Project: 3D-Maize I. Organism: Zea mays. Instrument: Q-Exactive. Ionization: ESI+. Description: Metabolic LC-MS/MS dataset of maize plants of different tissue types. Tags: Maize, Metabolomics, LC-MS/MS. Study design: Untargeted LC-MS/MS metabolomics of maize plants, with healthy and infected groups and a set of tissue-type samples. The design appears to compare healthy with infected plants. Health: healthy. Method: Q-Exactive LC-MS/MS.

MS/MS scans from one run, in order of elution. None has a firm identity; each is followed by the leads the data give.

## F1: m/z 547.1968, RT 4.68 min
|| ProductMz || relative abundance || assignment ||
|| 119.0494 || 125 || C8H7O+ ||
|| 147.0441 || 999 || C9H7O2+ ||
|| 148.0475 || 104 ||  ||
|| 167.0703 || 110 || C9H11O3+ ||
|| 231.1014 || 82 || C14H15O3+ ||
|| 291.1013 || 78 || C19H15O3+ ||
|| 351.1224 || 67 || C21H19O5+ loss of C10H12O4 ||
|| 368.1251 || 83 ||  ||
|| 383.1487 || 419 || C22H23O6+ loss of C9H8O3 ||
|| 384.1523 || 123 ||  ||
Interpretation: Likely formula C31H30O9 ([M+H]+, ion C31H31O9+). (p = 0.74)

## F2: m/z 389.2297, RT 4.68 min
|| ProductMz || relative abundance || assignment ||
|| 149.0234 || 999 || C8H5O3+ ||
|| 155.0703 || 92 || C8H11O3+ ||
|| 167.0338 || 119 || C8H7O4+ ||
|| 389.2295 || 820 || C21H34NaO5+ (precursor) ||
Interpretation: Ion formula probably C21H34NaO5+. Another ion of the same compound would help confirm this. (p = 0.84)

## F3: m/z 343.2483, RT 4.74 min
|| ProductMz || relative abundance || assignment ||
|| 95.0860 || 216 || C7H11+ ||
|| 99.0809 || 545 || C6H11O+ ||
|| 109.1016 || 168 || C8H13+ ||
|| 151.1118 || 476 || C10H15O+ loss of C9H20O4 ||
|| 155.1067 || 239 || C9H15O2+ loss of C10H20O3 ||
|| 195.1380 || 288 || C12H19O2+ loss of C7H16O3 ||
|| 275.2004 || 206 || C18H27O2+ loss of CH8O3 ||
|| 293.2110 || 999 || C18H29O3+ loss of CH6O2 ||
|| 294.2144 || 256 ||  ||
|| 313.1068 || 405 ||  ||
Interpretation: A weak lead: FA 18:2;O3 methyl ester, C19H34O5, [M+H]+. (p = 0.51)

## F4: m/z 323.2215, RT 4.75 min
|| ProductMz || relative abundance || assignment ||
|| 81.0706 || 167 || C6H9+ ||
|| 95.0871 || 176 ||  ||
|| 97.0654 || 154 || C6H9O+ ||
|| 109.1028 || 157 ||  ||
|| 111.0444 || 999 || C6H7O2+ ||
|| 125.0964 || 169 || C8H13O+ loss of C11H18O3 ||
|| 137.0980 || 167 ||  ||
|| 147.0442 || 249 || C9H7O2+ loss of C10H24O2 ||
|| 153.0932 || 234 ||  ||
|| 291.1955 || 309 || C18H27O3+ loss of CH4O ||
Interpretation: Likely formula C19H30O4 ([M+H]+, ion C19H31O4+). (p = 0.84)

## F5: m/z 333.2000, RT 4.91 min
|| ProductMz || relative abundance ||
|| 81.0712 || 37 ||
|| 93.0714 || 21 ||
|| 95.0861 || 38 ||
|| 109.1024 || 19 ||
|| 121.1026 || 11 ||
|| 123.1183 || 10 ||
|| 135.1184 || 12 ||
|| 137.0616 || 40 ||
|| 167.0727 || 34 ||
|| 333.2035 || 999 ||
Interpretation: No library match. No formula scored well. By mass alone: 95.0861 C7H11+.

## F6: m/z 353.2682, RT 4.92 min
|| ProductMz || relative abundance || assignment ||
|| 81.0705 || 555 || C6H9+ ||
|| 93.0704 || 341 || C7H9+ ||
|| 95.0860 || 517 || C7H11+ ||
|| 107.0858 || 342 || C8H11+ ||
|| 109.1016 || 348 || C8H13+ ||
|| 121.1014 || 344 || C9H13+ ||
|| 135.1186 || 342 ||  ||
|| 147.0441 || 819 || C9H7O2+ ||
|| 243.2108 || 356 || C18H27+ loss of C3H10O4 ||
|| 261.2213 || 999 || C18H29O+ loss of C3H8O3 ||
Interpretation: Likely formula C21H36O4 ([M+H]+, ion C21H37O4+). (p = 0.92)

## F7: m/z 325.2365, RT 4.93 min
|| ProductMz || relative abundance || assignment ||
|| 93.0703 || 345 || C7H9+ ||
|| 95.0860 || 596 || C7H11+ ||
|| 99.0820 || 334 ||  ||
|| 109.1015 || 571 || C8H13+ ||
|| 137.0962 || 332 || C9H13O+ loss of C10H20O3 ||
|| 139.1118 || 380 || C9H15O+ loss of C10H18O3 ||
|| 151.1118 || 469 || C10H15O+ loss of C9H18O3 ||
|| 155.1067 || 546 || C9H15O2+ loss of C10H18O2 ||
|| 275.2003 || 485 || C18H27O2+ loss of CH6O2 ||
|| 293.2108 || 999 || C18H29O3+ loss of CH4O ||
Interpretation: A weak lead: FA 18:3;O2 methyl ester, C19H32O4, [M+H]+. (p = 0.51)

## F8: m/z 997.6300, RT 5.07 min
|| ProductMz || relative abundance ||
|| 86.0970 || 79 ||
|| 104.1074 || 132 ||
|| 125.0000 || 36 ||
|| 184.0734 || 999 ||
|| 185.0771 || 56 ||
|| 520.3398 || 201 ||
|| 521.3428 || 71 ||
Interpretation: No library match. No formula scored well. By mass alone: 104.1074 C5H14NO+, 86.0970 C5H12N+.

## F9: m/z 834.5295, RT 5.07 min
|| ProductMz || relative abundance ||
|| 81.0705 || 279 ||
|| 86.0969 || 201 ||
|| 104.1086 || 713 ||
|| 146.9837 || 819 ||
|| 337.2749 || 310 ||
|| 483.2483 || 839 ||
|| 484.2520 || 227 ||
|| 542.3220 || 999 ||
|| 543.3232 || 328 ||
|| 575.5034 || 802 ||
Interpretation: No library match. No formula scored well. By mass alone: 86.0969 C5H12N+, 81.0705 C6H9+.

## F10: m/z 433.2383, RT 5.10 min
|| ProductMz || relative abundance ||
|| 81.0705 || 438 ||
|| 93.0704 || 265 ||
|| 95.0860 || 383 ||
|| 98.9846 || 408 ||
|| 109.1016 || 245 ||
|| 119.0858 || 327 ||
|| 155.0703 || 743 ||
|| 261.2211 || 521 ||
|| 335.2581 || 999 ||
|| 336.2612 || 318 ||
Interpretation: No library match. No formula scored well. By mass alone: 119.0858 C9H11+, 109.1016 C8H13+, 95.0860 C7H11+, 93.0704 C7H9+, 81.0705 C6H9+.

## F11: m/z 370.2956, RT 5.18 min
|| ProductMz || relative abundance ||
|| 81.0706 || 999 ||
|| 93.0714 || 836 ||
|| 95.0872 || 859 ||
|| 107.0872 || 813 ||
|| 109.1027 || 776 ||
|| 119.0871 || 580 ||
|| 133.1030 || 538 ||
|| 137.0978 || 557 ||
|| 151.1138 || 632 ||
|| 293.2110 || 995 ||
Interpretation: Composition C21H40NO4+; not identified further. Much of the strong signal is not assigned to this ion.

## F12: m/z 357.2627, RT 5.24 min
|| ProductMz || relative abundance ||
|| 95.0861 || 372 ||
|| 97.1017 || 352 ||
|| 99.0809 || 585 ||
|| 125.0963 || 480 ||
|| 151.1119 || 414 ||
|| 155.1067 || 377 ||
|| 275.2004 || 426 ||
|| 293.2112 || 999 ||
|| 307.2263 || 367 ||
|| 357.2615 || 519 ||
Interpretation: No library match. Ranked ion formulas (unconfirmed): C20H37O5+ 0.37. By mass alone: 155.1067 C9H15O2+, 151.1119 C10H15O+, 125.0963 C8H13O+, 99.0809 C6H11O+, 97.1017 C7H13+, 95.0861 C7H11+.

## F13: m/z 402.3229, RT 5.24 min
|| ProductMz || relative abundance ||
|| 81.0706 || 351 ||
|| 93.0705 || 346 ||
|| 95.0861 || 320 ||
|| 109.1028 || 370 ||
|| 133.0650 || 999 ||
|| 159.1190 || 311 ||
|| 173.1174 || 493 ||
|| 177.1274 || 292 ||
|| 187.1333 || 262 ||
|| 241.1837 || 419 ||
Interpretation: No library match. Ranked ion formulas (unconfirmed): C22H44NO5+ 0.28. By mass alone: 95.0861 C7H11+, 93.0705 C7H9+, 81.0706 C6H9+.

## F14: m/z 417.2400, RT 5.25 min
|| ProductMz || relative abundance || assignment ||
|| 81.0705 || 373 || C6H9+ ||
|| 93.0704 || 107 || C7H9+ ||
|| 95.0861 || 401 || C7H11+ ||
|| 98.9846 || 440 || H4O4P+ ||
|| 109.1015 || 223 || C8H13+ ||
|| 121.1014 || 141 || C9H13+ ||
|| 123.1170 || 134 || C9H15+ ||
|| 155.0104 || 999 || C3H8O5P+ ||
|| 245.2263 || 167 || C18H29+ loss of C3H9O6P ||
|| 263.2369 || 324 || C18H31O+ loss of C3H7O5P ||
Interpretation: Ion formula probably C21H38O6P+. (p = 0.64).
Chance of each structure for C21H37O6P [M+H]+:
  CPA(18:2(9Z,12Z)/0:0), CCCCCC=CCC=CCCCCCCCC(=O)OCC1COP(=O)(O)O1: 0.43
  other: 0.57

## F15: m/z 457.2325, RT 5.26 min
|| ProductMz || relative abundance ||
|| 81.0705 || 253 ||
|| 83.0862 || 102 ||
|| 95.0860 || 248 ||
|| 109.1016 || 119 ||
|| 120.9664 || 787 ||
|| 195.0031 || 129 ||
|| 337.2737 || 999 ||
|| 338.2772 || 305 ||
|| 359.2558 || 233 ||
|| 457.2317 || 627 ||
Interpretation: Composition C21H39NaO7P+; not identified further.

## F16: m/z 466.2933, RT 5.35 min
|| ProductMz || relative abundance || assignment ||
|| 81.0705 || 167 || C6H9+ ||
|| 83.0861 || 76 || C6H11+ ||
|| 93.0704 || 52 || C7H9+ ||
|| 95.0860 || 163 || C7H11+ ||
|| 97.1017 || 53 || C7H13+ ||
|| 109.1015 || 90 || C8H13+ ||
|| 113.0001 || 188 || CH6O4P+ ||
|| 169.0260 || 363 || C4H10O5P+ ||
|| 337.2735 || 999 || C21H37O3+ loss of CH8NO4P ||
|| 338.2768 || 310 ||  ||
Interpretation: [M+NH4]+ of C22H41O7P; a weak lead is CCCCCC=CCC=CCCCCCCCC(=O)OCC(O)COP(=O)(O)OC or something close to it. Class: Glycerophospholipids. (p = 0.51).
Chance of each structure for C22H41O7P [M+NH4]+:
  CCCCCC=CCC=CCCCCCCCC(=O)OCC(O)COP(=O)(O)OC: 0.51
  CCCCCC=CCC=CCCCCCCCC(=O)OC(CO)COP(=O)(O)OC (in silico): 0.04
  other: 0.45

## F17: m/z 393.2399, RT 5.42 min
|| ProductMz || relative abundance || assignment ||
|| 81.0705 || 117 || C6H9+ ||
|| 83.0861 || 93 || C6H11+ ||
|| 85.1018 || 96 || C6H13+ ||
|| 95.0860 || 180 || C7H11+ ||
|| 97.1017 || 57 || C7H13+ ||
|| 98.9846 || 300 || H4O4P+ ||
|| 109.1015 || 103 || C8H13+ ||
|| 123.1170 || 52 || C9H15+ ||
|| 155.0104 || 999 || C3H8O5P+ ||
|| 239.2366 || 56 || C16H31O+ loss of C3H7O5P ||
Interpretation: Composition C19H38O6P+; not identified further. (p = 0.99)

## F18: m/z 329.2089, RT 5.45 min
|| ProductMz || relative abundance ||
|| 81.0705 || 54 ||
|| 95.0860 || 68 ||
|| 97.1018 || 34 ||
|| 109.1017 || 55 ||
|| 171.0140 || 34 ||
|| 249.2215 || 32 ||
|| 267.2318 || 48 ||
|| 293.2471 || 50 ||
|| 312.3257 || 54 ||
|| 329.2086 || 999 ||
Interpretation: Composition C19H30NaO3+; not identified further. Another ion of the same compound would help confirm this.

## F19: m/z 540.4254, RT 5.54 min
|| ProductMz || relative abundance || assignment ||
|| 81.0705 || 122 || C6H9+ ||
|| 84.0814 || 46 || C5H10N+ ||
|| 89.0602 || 49 ||  ||
|| 102.0918 || 283 || C5H12NO+ ||
|| 123.1171 || 328 || C9H15+ ||
|| 283.2630 || 517 || C18H35O2+ ||
|| 284.2666 || 124 ||  ||
|| 340.3210 || 999 || C21H42NO2+ ||
|| 341.3243 || 235 ||  ||
|| 540.4262 || 502 || C31H58NO6+ (precursor) ||
Interpretation: Likely formula C31H57NO6 ([M+H]+, ion C31H58NO6+). Class: Fatty Acyls. (p = 0.80).
Chance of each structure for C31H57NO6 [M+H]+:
  CCCCCCCCCCCCCCCC(=O)OCCN1C(C)(C)CC(OC(=O)CCC(=O)O)CC1(C)C (in silico): 0.23
  other: 0.77

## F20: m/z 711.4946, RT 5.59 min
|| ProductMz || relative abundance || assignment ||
|| 79.0549 || 177 || C6H7+ ||
|| 81.0705 || 688 || C6H9+ ||
|| 93.0704 || 241 || C7H9+ ||
|| 95.0860 || 606 || C7H11+ ||
|| 107.0859 || 162 || C8H11+ ||
|| 109.1016 || 301 || C8H13+ ||
|| 121.1014 || 177 || C9H13+ ||
|| 135.1169 || 189 || C10H15+ ||
|| 599.5031 || 999 || C39H67O4+ loss of CH5O4P ||
|| 600.5067 || 543 ||  ||
Interpretation: Likely formula C40H71O8P ([M+H]+, ion C40H72O8P+). Class: Glycerophospholipids. (p = 0.89).
Chance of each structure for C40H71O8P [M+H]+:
  CCCCCC=CCC=CCCCCCCCC(=O)OCC(COP(=O)(O)OC)OC(=O)CCCCCCCC=CCC=CCCCCC: 0.30
  other: 0.70

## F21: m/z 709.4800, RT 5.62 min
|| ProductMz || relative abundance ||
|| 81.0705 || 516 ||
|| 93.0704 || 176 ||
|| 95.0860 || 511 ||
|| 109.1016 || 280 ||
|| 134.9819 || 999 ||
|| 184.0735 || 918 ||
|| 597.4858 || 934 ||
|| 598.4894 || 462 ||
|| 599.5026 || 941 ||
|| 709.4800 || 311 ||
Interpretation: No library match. No formula scored well. By mass alone: 109.1016 C8H13+, 95.0860 C7H11+, 93.0704 C7H9+, 81.0705 C6H9+.

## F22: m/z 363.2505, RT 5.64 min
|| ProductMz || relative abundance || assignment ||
|| 81.0705 || 31 || C6H9+ ||
|| 95.0870 || 32 ||  ||
|| 109.1029 || 27 ||  ||
|| 135.1186 || 26 ||  ||
|| 193.1225 || 40 || C12H17O2+ loss of C8H19NaO2 ||
|| 263.2004 || 357 || C17H27O2+ loss of C3H9NaO2 ||
|| 301.1505 || 23 ||  ||
|| 319.1624 || 24 ||  ||
|| 347.2578 || 133 ||  ||
|| 363.2504 || 999 || C20H36NaO4+ (precursor) ||
Interpretation: Ion formula probably C20H36NaO4+. Another ion of the same compound would help confirm this. (p = 0.57)

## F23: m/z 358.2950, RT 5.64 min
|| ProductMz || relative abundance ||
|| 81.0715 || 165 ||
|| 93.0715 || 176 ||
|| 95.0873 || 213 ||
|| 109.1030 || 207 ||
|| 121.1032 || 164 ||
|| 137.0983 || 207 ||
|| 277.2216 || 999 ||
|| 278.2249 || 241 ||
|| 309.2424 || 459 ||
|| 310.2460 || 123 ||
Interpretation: Ion formula probably C20H40NO4+. This scan alone may not settle the call. Much of the strong signal is not assigned to this ion.

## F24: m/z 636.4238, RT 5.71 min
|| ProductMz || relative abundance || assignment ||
|| 81.0705 || 314 || C6H9+ ||
|| 83.0862 || 96 || C6H11+ ||
|| 85.0654 || 112 || C5H9O+ ||
|| 95.0860 || 415 || C7H11+ ||
|| 123.1170 || 94 || C9H15+ ||
|| 147.1168 || 129 || C11H15+ ||
|| 208.1697 || 144 || C13H22NO+ ||
|| 495.4041 || 999 || C30H55O5+ loss of C2H8NO4P ||
|| 496.4076 || 399 ||  ||
|| 618.4115 || 98 ||  ||
Interpretation: A weak lead: PE 27:1;O, C32H62NO9P, [M+H]+. (p = 0.69)

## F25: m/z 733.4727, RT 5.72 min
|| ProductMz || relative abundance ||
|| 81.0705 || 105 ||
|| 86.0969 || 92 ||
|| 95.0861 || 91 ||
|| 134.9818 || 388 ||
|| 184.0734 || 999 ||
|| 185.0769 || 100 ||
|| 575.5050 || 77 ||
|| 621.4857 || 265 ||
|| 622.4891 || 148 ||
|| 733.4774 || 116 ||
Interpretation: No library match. No formula scored well. By mass alone: 95.0861 C7H11+, 86.0969 C5H12N+, 81.0705 C6H9+.

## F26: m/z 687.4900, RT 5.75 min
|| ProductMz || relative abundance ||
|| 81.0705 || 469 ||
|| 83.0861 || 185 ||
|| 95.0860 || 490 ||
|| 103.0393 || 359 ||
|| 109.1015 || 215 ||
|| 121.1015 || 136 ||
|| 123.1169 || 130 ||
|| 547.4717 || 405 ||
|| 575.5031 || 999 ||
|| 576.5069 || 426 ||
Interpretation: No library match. No formula scored well. By mass alone: 123.1169 C9H15+, 121.1015 C9H13+, 109.1015 C8H13+, 103.0393 C4H7O3+, 95.0860 C7H11+, 83.0861 C6H11+, 81.0705 C6H9+.

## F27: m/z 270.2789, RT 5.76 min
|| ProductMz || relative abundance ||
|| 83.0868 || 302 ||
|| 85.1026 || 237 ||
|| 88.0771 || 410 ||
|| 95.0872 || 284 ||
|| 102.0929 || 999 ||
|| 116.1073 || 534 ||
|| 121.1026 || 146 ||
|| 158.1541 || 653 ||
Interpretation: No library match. No formula scored well. By mass alone: 158.1541 C9H20NO+, 116.1073 C6H14NO+.

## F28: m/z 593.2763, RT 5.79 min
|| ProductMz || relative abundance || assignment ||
|| 87.0451 || 19 || C4H7O2+ ||
|| 89.0612 || 45 ||  ||
|| 95.0868 || 30 || C7H11+ ||
|| 412.3718 || 43 ||  ||
|| 460.2257 || 76 ||  ||
|| 461.2304 || 65 || C27H31N3O4+• ||
|| 505.2333 || 40 ||  ||
|| 533.2552 || 287 || C33H33N4O3+ loss of C2H4O2 ||
|| 534.2594 || 136 ||  ||
|| 593.2756 || 999 || C35H37N4O5+ (precursor) ||
Interpretation: Ion formula probably C35H37N4O5+. (p = 0.59)

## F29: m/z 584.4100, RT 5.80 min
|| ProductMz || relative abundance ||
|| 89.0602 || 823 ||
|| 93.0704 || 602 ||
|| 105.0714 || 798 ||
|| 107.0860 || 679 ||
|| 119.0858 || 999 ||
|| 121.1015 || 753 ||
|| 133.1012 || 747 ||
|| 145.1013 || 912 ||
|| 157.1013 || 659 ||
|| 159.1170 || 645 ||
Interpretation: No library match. No formula scored well. By mass alone: 159.1170 C12H15+, 157.1013 C12H13+, 145.1013 C11H13+, 133.1012 C10H13+, 121.1015 C9H13+, 119.0858 C9H11+, 107.0860 C8H11+, 93.0704 C7H9+, 89.0602 C4H9O2+.

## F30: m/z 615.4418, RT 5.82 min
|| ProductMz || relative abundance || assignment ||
|| 93.0705 || 207 || C7H9+ ||
|| 119.0857 || 269 || C9H11+ ||
|| 121.1029 || 207 ||  ||
|| 125.0598 || 282 || C7H9O2+ ||
|| 133.1030 || 245 ||  ||
|| 145.1013 || 220 || C11H13+ ||
|| 163.1117 || 481 || C11H15O+ ||
|| 165.0914 || 217 || C10H13O2+ ||
|| 181.1223 || 999 || C11H17O2+ ||
|| 221.1535 || 355 || C14H21O2+ ||
Interpretation: Ion formula probably C41H59O4+. (p = 0.64)
